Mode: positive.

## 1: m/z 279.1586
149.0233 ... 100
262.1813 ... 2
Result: Ion C16H23O4+, likely [M+H]+ of C16H22O4; structure open. Likely class: Benzene and substituted derivatives. RT 1058 s.
Structure candidates for C16H22O4 [M+H]+, most likely first: Diisobutyl phthalate, CC(C)COC(=O)c1ccccc1C(=O)OCC(C)C: 29% | Dibutyl phthalate, CCCCOC(=O)c1ccccc1C(=O)OCCCC: 7% | Octyl hydrogen phthalate, CCCCCCCCOC(=O)c1ccccc1C(=O)O: 5% | none of these: 59%

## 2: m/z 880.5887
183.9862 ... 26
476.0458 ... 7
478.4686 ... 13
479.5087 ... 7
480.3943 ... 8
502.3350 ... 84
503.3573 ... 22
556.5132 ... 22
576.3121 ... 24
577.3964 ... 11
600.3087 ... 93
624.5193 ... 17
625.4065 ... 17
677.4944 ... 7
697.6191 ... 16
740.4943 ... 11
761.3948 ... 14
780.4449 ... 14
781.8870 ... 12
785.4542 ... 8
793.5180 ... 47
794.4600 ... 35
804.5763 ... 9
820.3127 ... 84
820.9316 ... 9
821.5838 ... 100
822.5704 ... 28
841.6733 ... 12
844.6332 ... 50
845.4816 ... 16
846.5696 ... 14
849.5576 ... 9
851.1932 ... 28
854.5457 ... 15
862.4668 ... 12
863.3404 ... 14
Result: Peaks explained: 576.3121 C24H51NO12P+, 503.3573 C27H51O8+. Best ion formula, uncertain: C45H87NO13P+. RT 1045 s.

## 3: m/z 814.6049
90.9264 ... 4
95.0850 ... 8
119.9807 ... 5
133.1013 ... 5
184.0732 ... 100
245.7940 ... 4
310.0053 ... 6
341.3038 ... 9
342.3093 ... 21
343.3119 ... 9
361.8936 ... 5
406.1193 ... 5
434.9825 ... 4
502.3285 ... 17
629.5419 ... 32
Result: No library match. No confident formula. Fragments with one fitting formula: 133.1013 C10H13+, 95.0850 C7H11+. RT 1062 s.

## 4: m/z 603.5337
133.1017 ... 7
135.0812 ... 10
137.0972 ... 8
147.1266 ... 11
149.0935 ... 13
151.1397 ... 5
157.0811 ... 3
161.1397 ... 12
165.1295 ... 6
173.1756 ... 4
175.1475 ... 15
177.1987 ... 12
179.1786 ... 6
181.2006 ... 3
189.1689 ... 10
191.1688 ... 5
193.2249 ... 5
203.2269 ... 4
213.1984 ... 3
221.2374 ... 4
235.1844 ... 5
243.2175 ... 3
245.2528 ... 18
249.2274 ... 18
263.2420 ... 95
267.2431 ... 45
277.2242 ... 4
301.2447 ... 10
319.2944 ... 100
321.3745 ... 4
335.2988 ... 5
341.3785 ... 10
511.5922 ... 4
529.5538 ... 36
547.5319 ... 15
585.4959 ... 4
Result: Fragment formulas: 175.1475 C13H19+, 135.0812 C9H11O+. Best ion formula, uncertain: C39H71O4+. Much of the strong signal is not assigned to this ion. RT 1041 s.

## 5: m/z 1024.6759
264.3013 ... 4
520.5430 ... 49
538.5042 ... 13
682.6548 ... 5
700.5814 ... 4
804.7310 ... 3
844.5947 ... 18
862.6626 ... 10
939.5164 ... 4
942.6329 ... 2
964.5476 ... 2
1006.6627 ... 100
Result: Best ion formula, uncertain: C52H98NO18+. A better scan would help confirm this. RT 1071 s.

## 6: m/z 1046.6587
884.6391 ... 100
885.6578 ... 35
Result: [M+Na]+ of C52H97NO18; a weak lead is iGb3Cer d18:1/16:0, CCCCCCCCCCCCCC=CC(O)C(COC1OC(CO)C(OC2OC(CO)C(O)C(OC3OC(CO)C(O)C(O)C3O)C2O)C(O)C1O)NC(=O)CCCCCCCCCCCCCCC or something close to it. A better scan would help confirm this. RT 1074 s.
Structure candidates for C52H97NO18 [M+Na]+, most likely first: CCCCCCCCCCCCCC=CC(O)C(COC1OC(CO)C(OC2OC(CO)C(OC3OC(CO)C(O)C(O)C3O)C(O)C2O)C(O)C1O)NC(=O)CCCCCCCCCCCCCCC: 8% | iGb3Cer d18:1/16:0, CCCCCCCCCCCCCC=CC(O)C(COC1OC(CO)C(OC2OC(CO)C(O)C(OC3OC(CO)C(O)C(O)C3O)C2O)C(O)C1O)NC(=O)CCCCCCCCCCCCCCC: 5% | none of these: 87%

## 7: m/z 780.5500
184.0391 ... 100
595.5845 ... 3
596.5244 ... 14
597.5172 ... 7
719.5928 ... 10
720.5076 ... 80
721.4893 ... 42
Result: Ion C44H79NO8P+, likely [M+H]+ of C44H78NO8P; structure open. RT 1065 s.

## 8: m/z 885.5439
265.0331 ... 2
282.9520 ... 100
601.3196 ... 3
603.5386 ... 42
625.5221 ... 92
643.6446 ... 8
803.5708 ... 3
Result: Best ion formula, uncertain: C45H83NaO13P+. A better scan would help confirm this. RT 1044 s.

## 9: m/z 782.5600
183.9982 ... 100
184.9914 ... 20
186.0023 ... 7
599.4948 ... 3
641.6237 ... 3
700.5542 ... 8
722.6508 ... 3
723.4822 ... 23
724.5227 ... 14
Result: Best ion formula, uncertain: C44H79NO8P+. The selected precursor is its M+2 isotope peak. RT 1020 s.

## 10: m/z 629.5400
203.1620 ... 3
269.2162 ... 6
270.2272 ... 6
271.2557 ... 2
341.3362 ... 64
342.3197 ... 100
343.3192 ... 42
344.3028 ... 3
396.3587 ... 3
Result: Best ion formula, uncertain: C41H71O4+. The selected precursor is its M+2 isotope peak. RT 1034 s.

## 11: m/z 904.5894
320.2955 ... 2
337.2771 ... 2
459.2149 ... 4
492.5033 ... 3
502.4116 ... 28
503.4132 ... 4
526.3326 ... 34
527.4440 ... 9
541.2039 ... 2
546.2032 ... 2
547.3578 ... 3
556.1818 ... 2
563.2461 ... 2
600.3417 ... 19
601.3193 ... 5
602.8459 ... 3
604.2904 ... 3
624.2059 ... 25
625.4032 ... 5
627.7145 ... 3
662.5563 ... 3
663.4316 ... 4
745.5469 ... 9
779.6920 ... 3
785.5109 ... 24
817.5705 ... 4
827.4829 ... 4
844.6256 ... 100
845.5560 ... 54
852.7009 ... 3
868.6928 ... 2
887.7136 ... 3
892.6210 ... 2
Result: Fragments: 845.5560 C45H82O12P+, 785.5109 C46H74O8P+, 502.4116 C28H56NO6+. Best ion formula, uncertain: C47H87NO13P+. RT 1041 s.

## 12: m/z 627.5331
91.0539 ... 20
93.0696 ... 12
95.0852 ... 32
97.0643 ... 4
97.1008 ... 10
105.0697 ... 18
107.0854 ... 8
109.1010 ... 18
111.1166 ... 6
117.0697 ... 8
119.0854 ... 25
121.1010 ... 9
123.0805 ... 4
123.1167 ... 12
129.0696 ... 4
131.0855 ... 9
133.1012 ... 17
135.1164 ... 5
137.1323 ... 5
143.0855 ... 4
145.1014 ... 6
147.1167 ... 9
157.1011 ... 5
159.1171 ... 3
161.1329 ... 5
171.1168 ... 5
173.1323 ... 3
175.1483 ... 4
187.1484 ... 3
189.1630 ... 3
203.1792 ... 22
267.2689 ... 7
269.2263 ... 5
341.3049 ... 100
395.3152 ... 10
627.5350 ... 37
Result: Fragments: 341.3049 C21H41O3+, 203.1792 C15H23+, 119.0854 C9H11+, 105.0697 C8H9+, 95.0852 C7H11+, 91.0539 C7H7+. Best ion formula, uncertain: C41H71O4+. RT 1039 s.

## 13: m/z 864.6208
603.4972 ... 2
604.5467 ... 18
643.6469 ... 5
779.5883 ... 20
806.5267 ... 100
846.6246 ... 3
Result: Best ion formula, uncertain: C46H90NO11S+. A better scan would help confirm this. Much of the strong signal is not assigned to this ion. RT 1044 s.

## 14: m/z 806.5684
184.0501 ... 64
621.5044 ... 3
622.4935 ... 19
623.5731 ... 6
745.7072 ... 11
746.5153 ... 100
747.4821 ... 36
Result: Best ion formula, uncertain: C46H81NO8P+. RT 1058 s.

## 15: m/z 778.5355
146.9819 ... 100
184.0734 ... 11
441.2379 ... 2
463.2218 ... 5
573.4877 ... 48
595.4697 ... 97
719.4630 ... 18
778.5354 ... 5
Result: Best ion formula, uncertain: C42H78NNaO8P+. Likely class: Glycerophospholipids. RT 1074 s.

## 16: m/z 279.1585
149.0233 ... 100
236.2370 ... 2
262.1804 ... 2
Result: Ion C16H23O4+, likely [M+H]+ of C16H22O4; structure open. Likely class: Benzene and substituted derivatives. RT 1037 s.
Structure candidates for C16H22O4 [M+H]+, most likely first: Dibutyl phthalate, CCCCOC(=O)c1ccccc1C(=O)OCCCC: 27% | Diisobutyl phthalate, CC(C)COC(=O)c1ccccc1C(=O)OCC(C)C: 7% | Octyl hydrogen phthalate, CCCCCCCCOC(=O)c1ccccc1C(=O)O: 7% | none of these: 59%

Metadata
Organism: Homo sapiens
MS platform: LTQ Velos ETD
Preparation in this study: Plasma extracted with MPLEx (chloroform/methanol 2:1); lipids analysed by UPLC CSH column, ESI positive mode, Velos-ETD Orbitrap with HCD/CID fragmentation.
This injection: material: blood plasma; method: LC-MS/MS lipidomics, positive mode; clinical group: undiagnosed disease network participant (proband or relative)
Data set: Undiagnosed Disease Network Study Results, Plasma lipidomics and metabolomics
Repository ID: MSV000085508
